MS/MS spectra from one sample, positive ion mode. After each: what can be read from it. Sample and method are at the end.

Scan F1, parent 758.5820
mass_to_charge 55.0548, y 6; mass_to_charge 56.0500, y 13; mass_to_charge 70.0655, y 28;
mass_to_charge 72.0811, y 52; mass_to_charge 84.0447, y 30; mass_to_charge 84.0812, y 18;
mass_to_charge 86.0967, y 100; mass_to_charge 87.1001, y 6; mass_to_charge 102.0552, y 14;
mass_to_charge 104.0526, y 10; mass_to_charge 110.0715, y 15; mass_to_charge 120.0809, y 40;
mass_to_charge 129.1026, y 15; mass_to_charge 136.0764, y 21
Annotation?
Small ions: 136.0764 C8H10NO+, 129.1026 C6H13N2O+, 120.0809 C8H10N+, 110.0715 C5H8N3+, 102.0552 C4H8NO2+, 86.0967 C5H12N+, 84.0812 C5H10N+, 84.0447 C4H6NO+, 72.0811 C4H10N+, 70.0655 C4H8N+, 56.0500 C3H6N+, 55.0548 C4H7+. Elutes at 5.6 min.

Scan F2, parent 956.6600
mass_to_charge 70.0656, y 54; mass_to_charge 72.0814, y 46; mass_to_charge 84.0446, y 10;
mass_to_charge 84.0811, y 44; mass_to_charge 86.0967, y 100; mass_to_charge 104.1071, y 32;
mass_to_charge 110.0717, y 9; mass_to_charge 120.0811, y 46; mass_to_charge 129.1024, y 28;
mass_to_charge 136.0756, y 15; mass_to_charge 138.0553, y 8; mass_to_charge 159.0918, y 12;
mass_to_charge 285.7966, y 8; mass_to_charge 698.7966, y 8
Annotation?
Small ions: 159.0918 C10H11N2+, 138.0553 C7H8NO2+, 129.1024 C6H13N2O+, 120.0811 C8H10N+, 110.0717 C5H8N3+, 104.1071 C5H14NO+, 86.0967 C5H12N+, 84.0811 C5H10N+, 84.0446 C4H6NO+, 72.0814 C4H10N+, 70.0656 C4H8N+. Elutes at 5.6 min.

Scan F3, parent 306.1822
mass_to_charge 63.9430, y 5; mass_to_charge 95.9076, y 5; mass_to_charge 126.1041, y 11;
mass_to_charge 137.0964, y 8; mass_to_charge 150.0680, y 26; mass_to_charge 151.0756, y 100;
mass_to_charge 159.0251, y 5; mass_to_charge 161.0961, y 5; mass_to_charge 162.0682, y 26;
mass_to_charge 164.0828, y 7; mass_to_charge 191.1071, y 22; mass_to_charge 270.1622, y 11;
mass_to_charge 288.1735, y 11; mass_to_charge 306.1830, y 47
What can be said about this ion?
Candidate ion formulas, none certain: C16H24N3O3+ 0.38. Mass differences fit 2 H2O to 270.1622. Small ions: 137.0964 C9H13O+. Elutes at 5.3 min.

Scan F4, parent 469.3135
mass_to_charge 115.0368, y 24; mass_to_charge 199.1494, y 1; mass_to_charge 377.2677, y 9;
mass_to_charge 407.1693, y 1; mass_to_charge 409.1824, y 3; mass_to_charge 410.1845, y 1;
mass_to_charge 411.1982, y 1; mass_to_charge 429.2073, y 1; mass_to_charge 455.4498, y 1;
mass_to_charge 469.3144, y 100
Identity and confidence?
Candidate ion formulas, none certain: C24H46NaO7+ 0.26. Elutes at 5.1 min.

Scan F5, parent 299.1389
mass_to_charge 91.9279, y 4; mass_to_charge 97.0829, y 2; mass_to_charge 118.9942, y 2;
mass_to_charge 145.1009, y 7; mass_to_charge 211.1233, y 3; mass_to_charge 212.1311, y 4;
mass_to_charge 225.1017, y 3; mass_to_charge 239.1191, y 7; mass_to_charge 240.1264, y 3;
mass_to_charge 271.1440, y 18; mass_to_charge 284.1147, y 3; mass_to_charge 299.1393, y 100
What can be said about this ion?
Tentative composition C17H19N2O3+. A better scan would help confirm this. Estimated probability 0.86. Elutes at 5.2 min.
Fragment ions: 145.1009 C11H13+; 211.1233 C14H15N2+ (C3H4O3 lost); 212.1311 C14H16N2+•; 239.1191 C15H15N2O+ (C2H4O2 lost); 240.1264 C15H16N2O+•; 271.1440 C16H19N2O2+ (CO lost); 299.1393 C17H19N2O3+ precursor

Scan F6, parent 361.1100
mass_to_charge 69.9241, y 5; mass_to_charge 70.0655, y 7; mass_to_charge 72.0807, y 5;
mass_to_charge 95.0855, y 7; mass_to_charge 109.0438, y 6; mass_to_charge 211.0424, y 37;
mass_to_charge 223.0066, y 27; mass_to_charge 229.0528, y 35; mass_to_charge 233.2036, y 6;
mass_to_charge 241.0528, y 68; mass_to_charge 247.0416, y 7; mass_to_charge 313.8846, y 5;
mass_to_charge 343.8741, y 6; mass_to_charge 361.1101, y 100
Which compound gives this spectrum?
Small ions: 95.0855 C7H11+, 72.0807 C4H10N+, 70.0655 C4H8N+. Elutes at 5.2 min.

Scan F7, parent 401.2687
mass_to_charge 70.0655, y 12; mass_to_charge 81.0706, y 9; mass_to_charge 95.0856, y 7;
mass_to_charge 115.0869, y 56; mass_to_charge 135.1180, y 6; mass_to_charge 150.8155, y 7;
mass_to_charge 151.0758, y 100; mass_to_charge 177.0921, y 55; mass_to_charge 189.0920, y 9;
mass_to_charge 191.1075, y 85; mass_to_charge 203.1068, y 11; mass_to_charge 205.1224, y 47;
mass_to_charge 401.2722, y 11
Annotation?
Small ions: 115.0869 C5H11N2O+, 95.0856 C7H11+, 81.0706 C6H9+, 70.0655 C4H8N+. Elutes at 5.6 min.

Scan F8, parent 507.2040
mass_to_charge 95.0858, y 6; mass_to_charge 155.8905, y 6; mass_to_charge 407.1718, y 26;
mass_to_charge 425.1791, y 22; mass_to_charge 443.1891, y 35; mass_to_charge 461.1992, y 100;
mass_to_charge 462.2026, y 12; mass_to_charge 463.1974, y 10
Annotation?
Mass differences fit CH2O2 to 461.1992, CH2O2 + H2O to 443.1891. Small ions: 95.0858 C7H11+. Elutes at 4.9 min.

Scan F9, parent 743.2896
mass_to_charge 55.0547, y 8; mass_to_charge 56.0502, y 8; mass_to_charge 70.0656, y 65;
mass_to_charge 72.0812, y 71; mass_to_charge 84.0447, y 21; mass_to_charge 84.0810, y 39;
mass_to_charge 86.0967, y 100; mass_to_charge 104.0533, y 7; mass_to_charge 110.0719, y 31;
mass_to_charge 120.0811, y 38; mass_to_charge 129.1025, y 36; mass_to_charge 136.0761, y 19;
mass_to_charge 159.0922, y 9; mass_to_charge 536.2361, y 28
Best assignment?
Small ions: 159.0922 C10H11N2+, 136.0761 C8H10NO+, 129.1025 C6H13N2O+, 120.0811 C8H10N+, 86.0967 C5H12N+, 84.0810 C5H10N+, 84.0447 C4H6NO+, 72.0812 C4H10N+, 70.0656 C4H8N+, 56.0502 C3H6N+, 55.0547 C4H7+. Elutes at 4.8 min.

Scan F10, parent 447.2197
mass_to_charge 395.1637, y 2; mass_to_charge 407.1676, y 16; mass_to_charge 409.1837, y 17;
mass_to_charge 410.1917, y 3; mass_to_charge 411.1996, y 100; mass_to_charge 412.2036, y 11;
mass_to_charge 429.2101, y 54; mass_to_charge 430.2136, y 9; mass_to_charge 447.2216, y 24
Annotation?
Tentative composition C26H28FN4O2+. A better scan would help confirm this. Estimated probability 0.78. Elutes at 5.7 min.
Fragment ions: 411.1996 C26H24FN4+ (2 H2O lost); 429.2101 C26H26FN4O+ (H2O lost); 447.2216 C26H28FN4O2+ precursor

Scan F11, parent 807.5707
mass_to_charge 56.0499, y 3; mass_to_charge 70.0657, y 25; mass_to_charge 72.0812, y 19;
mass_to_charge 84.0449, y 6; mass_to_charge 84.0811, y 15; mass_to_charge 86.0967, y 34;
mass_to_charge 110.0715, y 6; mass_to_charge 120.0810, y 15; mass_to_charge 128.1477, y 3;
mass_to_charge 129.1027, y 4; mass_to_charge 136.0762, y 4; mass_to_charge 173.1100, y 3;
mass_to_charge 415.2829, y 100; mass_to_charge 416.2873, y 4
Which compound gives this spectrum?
Small ions: 120.0810 C8H10N+, 110.0715 C5H8N3+, 86.0967 C5H12N+, 84.0811 C5H10N+, 84.0449 C4H6NO+, 72.0812 C4H10N+, 70.0657 C4H8N+. Elutes at 5.8 min.

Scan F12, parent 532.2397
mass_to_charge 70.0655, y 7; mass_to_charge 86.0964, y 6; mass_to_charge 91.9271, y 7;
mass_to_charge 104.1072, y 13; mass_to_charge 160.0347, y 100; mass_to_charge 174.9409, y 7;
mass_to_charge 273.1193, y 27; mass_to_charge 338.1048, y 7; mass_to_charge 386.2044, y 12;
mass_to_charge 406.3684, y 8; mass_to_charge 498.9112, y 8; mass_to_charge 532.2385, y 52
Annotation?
Small ions: 104.1072 C5H14NO+, 86.0964 C5H12N+, 70.0655 C4H8N+. Elutes at 5.2 min.

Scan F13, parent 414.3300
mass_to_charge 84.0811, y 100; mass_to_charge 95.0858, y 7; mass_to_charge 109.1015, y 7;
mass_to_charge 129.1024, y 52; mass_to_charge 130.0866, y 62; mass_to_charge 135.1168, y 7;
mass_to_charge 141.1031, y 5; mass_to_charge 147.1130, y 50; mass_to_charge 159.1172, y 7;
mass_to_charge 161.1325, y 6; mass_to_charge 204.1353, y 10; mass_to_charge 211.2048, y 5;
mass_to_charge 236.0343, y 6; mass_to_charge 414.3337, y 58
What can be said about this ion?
Small ions: 161.1325 C12H17+, 159.1172 C12H15+, 147.1130 C6H15N2O2+, 141.1031 C7H13N2O+, 135.1168 C10H15+, 130.0866 C6H12NO2+, 129.1024 C6H13N2O+, 109.1015 C8H13+, 95.0858 C7H11+, 84.0811 C5H10N+. Elutes at 5.3 min.

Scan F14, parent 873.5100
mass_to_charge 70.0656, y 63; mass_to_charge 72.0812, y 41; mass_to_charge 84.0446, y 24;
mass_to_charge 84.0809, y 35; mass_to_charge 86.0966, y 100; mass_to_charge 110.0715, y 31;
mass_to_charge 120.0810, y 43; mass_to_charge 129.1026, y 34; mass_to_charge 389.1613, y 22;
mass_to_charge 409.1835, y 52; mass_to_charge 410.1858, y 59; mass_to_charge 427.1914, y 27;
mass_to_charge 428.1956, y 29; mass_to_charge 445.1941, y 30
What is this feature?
Small ions: 129.1026 C6H13N2O+, 120.0810 C8H10N+, 110.0715 C5H8N3+, 86.0966 C5H12N+, 84.0809 C5H10N+, 84.0446 C4H6NO+, 72.0812 C4H10N+, 70.0656 C4H8N+. Elutes at 5.0 min.

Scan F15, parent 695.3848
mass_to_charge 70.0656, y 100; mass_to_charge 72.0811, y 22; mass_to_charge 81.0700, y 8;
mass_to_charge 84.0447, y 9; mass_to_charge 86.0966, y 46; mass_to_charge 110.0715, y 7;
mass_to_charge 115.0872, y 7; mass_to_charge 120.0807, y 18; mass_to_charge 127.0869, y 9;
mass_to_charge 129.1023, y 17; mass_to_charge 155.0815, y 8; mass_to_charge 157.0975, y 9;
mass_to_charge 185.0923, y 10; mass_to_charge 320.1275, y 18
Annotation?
Small ions: 157.0975 C7H13N2O2+, 127.0869 C6H11N2O+, 120.0807 C8H10N+, 115.0872 C5H11N2O+, 110.0715 C5H8N3+, 86.0966 C5H12N+, 84.0447 C4H6NO+, 81.0700 C6H9+, 72.0811 C4H10N+, 70.0656 C4H8N+. Elutes at 5.3 min.

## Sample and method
Sample origin: Mus musculus
Acquired on: Q Exactive
Extract: methanol-water (1:1)
Method: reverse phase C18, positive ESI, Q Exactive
Material: ileum
Data set: ABX 3D Mouse Plates 1-16
